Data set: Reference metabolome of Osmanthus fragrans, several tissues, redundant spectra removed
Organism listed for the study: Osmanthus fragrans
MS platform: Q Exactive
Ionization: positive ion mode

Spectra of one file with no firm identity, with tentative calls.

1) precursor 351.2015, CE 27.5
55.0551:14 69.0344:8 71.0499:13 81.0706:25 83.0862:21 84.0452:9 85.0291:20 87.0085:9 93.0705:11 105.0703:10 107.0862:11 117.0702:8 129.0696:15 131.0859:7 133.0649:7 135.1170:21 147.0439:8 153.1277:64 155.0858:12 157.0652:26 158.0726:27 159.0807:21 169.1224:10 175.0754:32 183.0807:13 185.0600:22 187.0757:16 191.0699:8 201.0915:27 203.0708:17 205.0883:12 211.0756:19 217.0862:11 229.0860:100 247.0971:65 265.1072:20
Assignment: By mass alone: 169.1224 C10H17O2+, 153.1277 C10H17O+, 135.1170 C10H15+, 131.0859 C10H11+, 117.0702 C9H9+, 107.0862 C8H11+, 105.0703 C8H9+, 93.0705 C7H9+, 85.0291 C4H5O2+, 83.0862 C6H11+, 81.0706 C6H9+. Formula: undetermined. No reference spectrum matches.

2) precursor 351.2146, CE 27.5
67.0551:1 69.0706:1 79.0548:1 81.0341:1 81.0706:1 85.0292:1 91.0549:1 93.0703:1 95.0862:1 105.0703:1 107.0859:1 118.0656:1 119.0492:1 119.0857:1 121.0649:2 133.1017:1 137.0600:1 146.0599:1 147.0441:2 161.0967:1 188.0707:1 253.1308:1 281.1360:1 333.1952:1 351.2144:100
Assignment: By mass alone: 137.0600 C8H9O2+, 133.1017 C10H13+, 121.0649 C8H9O+, 119.0857 C9H11+, 118.0656 C8H8N+, 107.0859 C8H11+, 105.0703 C8H9+, 95.0862 C7H11+, 93.0703 C7H9+, 91.0549 C7H7+, 81.0706 C6H9+, 81.0341 C5H5O+, 79.0548 C6H7+, 69.0706 C5H9+. Formula: undetermined. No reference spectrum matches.

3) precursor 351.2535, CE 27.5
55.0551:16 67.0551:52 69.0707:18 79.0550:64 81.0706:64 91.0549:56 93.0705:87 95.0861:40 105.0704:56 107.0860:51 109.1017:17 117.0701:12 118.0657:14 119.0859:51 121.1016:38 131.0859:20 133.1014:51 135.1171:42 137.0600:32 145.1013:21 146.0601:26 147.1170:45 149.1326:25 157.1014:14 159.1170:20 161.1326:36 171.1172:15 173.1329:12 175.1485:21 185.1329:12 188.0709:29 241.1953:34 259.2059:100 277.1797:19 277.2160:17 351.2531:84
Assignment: Likely formula C21H34O4 ([M+H]+, ion C21H35O4+). (p = 0.92).
Peaks: 351.2531 = C21H35O4+ precursor | 277.2160 = C18H29O2+ (C3H6O2 lost) | 277.1797 = C17H25O3+ (C4H10O lost) | 259.2059 = C18H27O+ (C3H8O3 lost) | 241.1953 = C18H25+ | 185.1329 = C14H17+ | 175.1485 = C13H19+ | 173.1329 = C13H17+ | 171.1172 = C13H15+ | 161.1326 = C12H17+ | 159.1170 = C12H15+ | 157.1014 = C12H13+ | 149.1326 = C11H17+ | 147.1170 = C11H15+ | 145.1013 = C11H13+ | 137.0600 = C8H9O2+ | 135.1171 = C10H15+ | 133.1014 = C10H13+ | 131.0859 = C10H11+ | 121.1016 = C9H13+ | 119.0859 = C9H11+ | 117.0701 = C9H9+ | 109.1017 = C8H13+ | 107.0860 = C8H11+ | 105.0704 = C8H9+ | 95.0861 = C7H11+ | 93.0705 = C7H9+ | 91.0549 = C7H7+ | 81.0706 = C6H9+ | 79.0550 = C6H7+ | 69.0707 = C5H9+ | 67.0551 = C5H7+ | 55.0551 = C4H7+

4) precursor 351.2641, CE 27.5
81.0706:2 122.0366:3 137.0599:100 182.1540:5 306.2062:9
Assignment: Ion formula probably C20H35N2O3+. (p = 0.63).
Structure candidates for C20H31NO3 [M+NH4]+, most likely first: 0.14 N-[(4-hydroxy-3-methoxyphenyl)methyl]dodec-9-enamide, CCC=CCCCCCCCC(=O)NCc1ccc(O)c(OC)c1 | 0.10 N-[(4-ethoxy-3-methoxyphenyl)methyl]-8-methylnon-6-enamide, CCOc1ccc(CNC(=O)CCCCC=CC(C)C)cc1OC | 0.76 something else
Peaks: 306.2062 = C18H28NO3+ (C2H7N lost) | 182.1540 = C11H20NO+ | 137.0599 = C8H9O2+

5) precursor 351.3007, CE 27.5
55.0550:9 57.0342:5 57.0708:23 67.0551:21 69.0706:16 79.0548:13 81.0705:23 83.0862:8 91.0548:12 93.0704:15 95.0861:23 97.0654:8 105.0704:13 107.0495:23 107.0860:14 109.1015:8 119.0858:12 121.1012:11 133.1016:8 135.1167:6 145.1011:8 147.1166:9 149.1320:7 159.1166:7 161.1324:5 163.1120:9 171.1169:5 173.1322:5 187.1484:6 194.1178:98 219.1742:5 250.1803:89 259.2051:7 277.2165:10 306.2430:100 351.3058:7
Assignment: Mass differences fit C2H7N to 306.2430. Formula candidates: C21H39N2O2+ (79% of fragment height). The first would be C21H38N2O2 as [M+H]+. Under C21H39N2O2+: peaks explained: 306.2430 C19H32NO2+, 277.2165 C18H29O2+, 250.1803 C15H24NO2+, 219.1742 C15H23O+, 194.1178 C11H16NO2+, 187.1484 C14H19+, 173.1322 C13H17+, 171.1169 C13H15+, 163.1120 C11H15O+, 161.1324 C12H17+, 159.1166 C12H15+, 149.1320 C11H17+, 147.1166 C11H15+, 145.1011 C11H13+, 135.1167 C10H15+, 133.1016 C10H13+, 121.1012 C9H13+, 119.0858 C9H11+, 109.1015 C8H13+, 107.0860 C8H11+, 107.0495 C7H7O+, 105.0704 C8H9+, 97.0654 C6H9O+, 95.0861 C7H11+, 93.0704 C7H9+, 91.0548 C7H7+, 83.0862 C6H11+, 81.0705 C6H9+, 79.0548 C6H7+, 69.0706 C5H9+, 67.0551 C5H7+, 57.0708 C4H9+, 57.0342 C3H5O+, 55.0550 C4H7+. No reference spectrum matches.

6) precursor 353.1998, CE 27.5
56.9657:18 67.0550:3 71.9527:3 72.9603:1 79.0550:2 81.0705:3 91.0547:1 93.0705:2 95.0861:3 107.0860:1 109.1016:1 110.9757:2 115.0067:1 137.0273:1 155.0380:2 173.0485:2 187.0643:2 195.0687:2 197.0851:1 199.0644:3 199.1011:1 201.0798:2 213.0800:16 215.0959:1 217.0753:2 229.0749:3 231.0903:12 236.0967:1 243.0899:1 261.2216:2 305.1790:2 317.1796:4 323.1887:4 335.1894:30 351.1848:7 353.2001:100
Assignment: Probably not a sample metabolite as such: calcium adduct ion, CaC18H33O4+. (p = 0.55)

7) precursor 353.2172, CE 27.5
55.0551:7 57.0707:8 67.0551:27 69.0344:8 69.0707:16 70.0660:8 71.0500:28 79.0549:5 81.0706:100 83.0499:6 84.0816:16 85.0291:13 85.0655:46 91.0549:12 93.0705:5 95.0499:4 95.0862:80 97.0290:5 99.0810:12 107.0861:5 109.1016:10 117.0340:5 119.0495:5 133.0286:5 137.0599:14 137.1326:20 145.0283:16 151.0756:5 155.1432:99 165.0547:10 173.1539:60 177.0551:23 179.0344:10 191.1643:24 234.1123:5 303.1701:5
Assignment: Mass differences fit C6H10O5 to 191.1643, C6H12O6 to 173.1539. By mass alone: 173.1539 C10H21O2+, 155.1432 C10H19O+, 137.1326 C10H17+, 109.1016 C8H13+, 99.0810 C6H11O+, 97.0290 C5H5O2+, 95.0862 C7H11+, 91.0549 C7H7+, 85.0655 C5H9O+, 85.0291 C4H5O2+, 83.0499 C5H7O+, 81.0706 C6H9+, 79.0549 C6H7+. Formula: undetermined. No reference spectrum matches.

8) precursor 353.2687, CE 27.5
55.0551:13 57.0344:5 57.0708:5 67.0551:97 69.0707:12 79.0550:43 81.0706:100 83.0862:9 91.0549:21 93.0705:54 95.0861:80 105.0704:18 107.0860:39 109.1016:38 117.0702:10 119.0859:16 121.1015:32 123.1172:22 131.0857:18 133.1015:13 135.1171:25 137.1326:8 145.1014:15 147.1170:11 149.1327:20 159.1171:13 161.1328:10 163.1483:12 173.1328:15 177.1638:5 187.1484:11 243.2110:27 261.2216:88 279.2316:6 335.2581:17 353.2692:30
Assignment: Tentatively the lipid MG 18:3 (C21H36O4, [M+H]+). (p = 0.57).
Peaks: 353.2692 = C21H37O4+ precursor | 335.2581 = C21H35O3+ (H2O lost) | 279.2316 = C18H31O2+ (C3H6O2 lost) | 261.2216 = C18H29O+ (C3H8O3 lost) | 243.2110 = C18H27+ | 187.1484 = C14H19+ | 177.1638 = C13H21+ | 173.1328 = C13H17+ | 163.1483 = C12H19+ | 161.1328 = C12H17+ | 159.1171 = C12H15+ | 149.1327 = C11H17+ | 147.1170 = C11H15+ | 145.1014 = C11H13+ | 137.1326 = C10H17+ | 135.1171 = C10H15+ | 133.1015 = C10H13+ | 131.0857 = C10H11+ | 123.1172 = C9H15+ | 121.1015 = C9H13+ | 119.0859 = C9H11+ | 117.0702 = C9H9+ | 109.1016 = C8H13+ | 107.0860 = C8H11+ | 105.0704 = C8H9+ | 95.0861 = C7H11+ | 93.0705 = C7H9+ | 91.0549 = C7H7+ | 83.0862 = C6H11+ | 81.0706 = C6H9+ | 79.0550 = C6H7+ | 69.0707 = C5H9+ | 67.0551 = C5H7+ | 57.0708 = C4H9+ | 57.0344 = C3H5O+ | 55.0551 = C4H7+

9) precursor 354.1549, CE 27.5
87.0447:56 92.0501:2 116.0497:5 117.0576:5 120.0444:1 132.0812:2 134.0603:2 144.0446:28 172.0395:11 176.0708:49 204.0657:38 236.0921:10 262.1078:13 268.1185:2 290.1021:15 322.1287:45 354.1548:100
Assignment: Likely formula C17H23NO7 ([M+H]+, ion C17H24NO7+). (p = 0.72).
Peaks: 354.1548 = C17H24NO7+ precursor | 322.1287 = C16H20NO6+ (CH4O lost) | 290.1021 = C15H16NO5+ (C2H8O2 lost) | 262.1078 = C14H16NO4+ (C3H8O3 lost) | 236.0921 = C12H14NO4+ | 204.0657 = C11H10NO3+ | 176.0708 = C10H10NO2+ | 172.0395 = C10H6NO2+ | 144.0446 = C9H6NO+ | 132.0812 = C9H10N+ | 116.0497 = C8H6N+ | 87.0447 = C4H7O2+

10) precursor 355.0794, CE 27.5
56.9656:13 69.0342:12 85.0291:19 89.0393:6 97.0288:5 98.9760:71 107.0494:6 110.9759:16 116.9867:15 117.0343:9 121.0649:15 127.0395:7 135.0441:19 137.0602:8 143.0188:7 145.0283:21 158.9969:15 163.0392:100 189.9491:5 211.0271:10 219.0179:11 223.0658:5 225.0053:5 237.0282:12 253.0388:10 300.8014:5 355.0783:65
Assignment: Ion formula probably C17H16NaO7+. (p = 0.80).
Peaks: 355.0783 = C17H16NaO7+ precursor | 163.0392 = C9H7O3+ | 145.0283 = C9H5O2+ | 143.0188 = C2H7O7+ | 137.0602 = C8H9O2+ | 135.0441 = C8H7O2+ | 127.0395 = C6H7O3+ | 121.0649 = C8H9O+ | 117.0343 = C8H5O+ | 107.0494 = C7H7O+ | 97.0288 = C5H5O2+ | 89.0393 = C7H5+ | 85.0291 = C4H5O2+ | 69.0342 = C4H5O+

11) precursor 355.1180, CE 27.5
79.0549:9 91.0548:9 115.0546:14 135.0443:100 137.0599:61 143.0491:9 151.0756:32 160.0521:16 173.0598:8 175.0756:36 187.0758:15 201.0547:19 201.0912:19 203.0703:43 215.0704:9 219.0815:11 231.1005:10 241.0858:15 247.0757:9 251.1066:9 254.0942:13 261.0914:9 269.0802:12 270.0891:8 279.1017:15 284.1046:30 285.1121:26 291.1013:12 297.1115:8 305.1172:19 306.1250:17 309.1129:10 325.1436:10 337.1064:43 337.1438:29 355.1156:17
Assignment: Likely formula C20H18O6 ([M+H]+, ion C20H19O6+). (p = 0.84).
Peaks: 355.1156 = C20H19O6+ precursor | 309.1129 = C19H17O4+ (CH2O2 lost) | 291.1013 = C19H15O3+ (CH2O2 + H2O lost) | 285.1121 = C17H17O4+ (C3H2O2 lost) | 284.1046 = C17H16O4+• | 279.1017 = C18H15O3+ (C2H4O3 lost) | 261.0914 = C18H13O2+ (C2H6O4 lost) | 254.0942 = C16H14O3+• | 251.1066 = C17H15O2+ | 247.0757 = C17H11O2+ | 241.0858 = C15H13O3+ | 219.0815 = C16H11O+ | 215.0704 = C13H11O3+ | 203.0703 = C12H11O3+ | 201.0912 = C13H13O2+ | 201.0547 = C12H9O3+ | 187.0758 = C12H11O2+ | 175.0756 = C11H11O2+ | 173.0598 = C11H9O2+ | 160.0521 = C10H8O2+• | 151.0756 = C9H11O2+ | 143.0491 = C10H7O+ | 137.0599 = C8H9O2+ | 135.0443 = C8H7O2+ | 115.0546 = C9H7+ | 91.0548 = C7H7+ | 79.0549 = C6H7+

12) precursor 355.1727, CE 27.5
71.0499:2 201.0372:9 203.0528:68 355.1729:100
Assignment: Ion formula probably C16H28NaO7+. (p = 0.76).
Structure candidates for C16H28O7 [M+Na]+, most likely first: 0.20 CC(C)C1(OC2OC(CO)C(O)C(O)C2O)CC=C(CO)CC1 | 0.05 6Z-8-Hydroxygeraniol 8-O-glucoside, CC(=CCCC(C)=CCOC1OC(CO)C(O)C(O)C1O)CO | 0.04 C=CC(C)(CCC=C(C)CO)OC1OC(CO)C(O)C(O)C1O | 0.71 something else
Peaks: 355.1729 = C16H28NaO7+ precursor | 203.0528 = C6H12NaO6+ | 201.0372 = C6H10NaO6+

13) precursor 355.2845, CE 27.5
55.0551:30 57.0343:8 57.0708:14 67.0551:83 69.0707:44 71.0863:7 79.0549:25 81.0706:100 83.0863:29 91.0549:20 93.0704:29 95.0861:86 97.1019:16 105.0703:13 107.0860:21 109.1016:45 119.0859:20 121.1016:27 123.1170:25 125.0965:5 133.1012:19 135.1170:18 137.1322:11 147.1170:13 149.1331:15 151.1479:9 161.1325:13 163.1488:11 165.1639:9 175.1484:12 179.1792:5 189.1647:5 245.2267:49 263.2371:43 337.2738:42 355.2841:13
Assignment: Likely formula C21H38O4 ([M+H]+, ion C21H39O4+). (p = 0.97).
Peaks: 355.2841 = C21H39O4+ precursor | 337.2738 = C21H37O3+ (H2O lost) | 263.2371 = C18H31O+ (C3H8O3 lost) | 245.2267 = C18H29+ | 189.1647 = C14H21+ | 179.1792 = C13H23+ | 175.1484 = C13H19+ | 165.1639 = C12H21+ | 163.1488 = C12H19+ | 161.1325 = C12H17+ | 151.1479 = C11H19+ | 149.1331 = C11H17+ | 147.1170 = C11H15+ | 137.1322 = C10H17+ | 135.1170 = C10H15+ | 133.1012 = C10H13+ | 125.0965 = C8H13O+ | 123.1170 = C9H15+ | 121.1016 = C9H13+ | 119.0859 = C9H11+ | 109.1016 = C8H13+ | 107.0860 = C8H11+ | 105.0703 = C8H9+ | 97.1019 = C7H13+ | 95.0861 = C7H11+ | 93.0704 = C7H9+ | 91.0549 = C7H7+ | 83.0863 = C6H11+ | 81.0706 = C6H9+ | 79.0549 = C6H7+ | 71.0863 = C5H11+ | 69.0707 = C5H9+ | 67.0551 = C5H7+ | 57.0708 = C4H9+ | 57.0343 = C3H5O+ | 55.0551 = C4H7+

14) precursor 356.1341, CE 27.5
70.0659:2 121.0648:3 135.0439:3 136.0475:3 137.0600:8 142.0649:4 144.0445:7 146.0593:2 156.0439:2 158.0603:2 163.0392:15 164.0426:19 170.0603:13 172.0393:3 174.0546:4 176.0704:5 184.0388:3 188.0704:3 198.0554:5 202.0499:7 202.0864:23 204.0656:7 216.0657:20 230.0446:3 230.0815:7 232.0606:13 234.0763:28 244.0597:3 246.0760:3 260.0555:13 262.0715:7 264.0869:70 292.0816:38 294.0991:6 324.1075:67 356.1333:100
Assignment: Ion formula probably C16H22NO8+. (p = 0.63).
Peaks: 356.1333 = C16H22NO8+ precursor | 324.1075 = C15H18NO7+ (CH4O lost) | 292.0816 = C14H14NO6+ (C2H8O2 lost) | 264.0869 = C13H14NO5+ (C3H8O3 lost) | 262.0715 = C13H12NO5+ (C3H10O3 lost) | 260.0555 = C13H10NO5+ (C3H12O3 lost) | 246.0760 = C13H12NO4+ | 234.0763 = C12H12NO4+ | 230.0815 = C13H12NO3+ | 204.0656 = C11H10NO3+ | 202.0864 = C12H12NO2+ | 184.0388 = C11H6NO2+ | 176.0704 = C10H10NO2+ | 174.0546 = C10H8NO2+ | 172.0393 = C10H6NO2+ | 170.0603 = C11H8NO+ | 163.0392 = C9H7O3+ | 144.0445 = C9H6NO+ | 142.0649 = C10H8N+ | 137.0600 = C8H9O2+ | 135.0439 = C8H7O2+ | 121.0648 = C8H9O+

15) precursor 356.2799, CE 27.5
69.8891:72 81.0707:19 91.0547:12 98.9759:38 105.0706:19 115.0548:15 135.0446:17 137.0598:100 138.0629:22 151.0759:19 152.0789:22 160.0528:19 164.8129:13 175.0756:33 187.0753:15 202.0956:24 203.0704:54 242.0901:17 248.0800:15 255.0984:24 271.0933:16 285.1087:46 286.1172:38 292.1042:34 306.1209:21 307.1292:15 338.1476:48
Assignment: Ion formula probably C20H38NO4+. Some main peaks are unassigned, so the spectrum may be mixed.

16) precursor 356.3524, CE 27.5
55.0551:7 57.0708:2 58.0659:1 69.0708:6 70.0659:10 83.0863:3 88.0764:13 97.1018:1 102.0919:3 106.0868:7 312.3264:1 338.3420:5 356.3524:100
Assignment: Likely n-oleyldiethanolamine, CCCCCCCCC=CCCCCCCCCN(CCO)CCO or a close isomer (C22H45NO2, [M+H]+). (p = 0.72).
Structure candidates for C22H45NO2 [M+H]+, most likely first: 0.72 n-oleyldiethanolamine, CCCCCCCCC=CCCCCCCCCN(CCO)CCO | 0.28 something else
Peaks: 356.3524 = C22H46NO2+ precursor | 338.3420 = C22H44NO+ (H2O lost) | 312.3264 = C20H42NO+ (C2H4O lost) | 106.0868 = C4H12NO2+ | 102.0919 = C5H12NO+ | 97.1018 = C7H13+ | 88.0764 = C4H10NO+ | 83.0863 = C6H11+ | 70.0659 = C4H8N+ | 69.0708 = C5H9+ | 58.0659 = C3H8N+ | 57.0708 = C4H9+ | 55.0551 = C4H7+
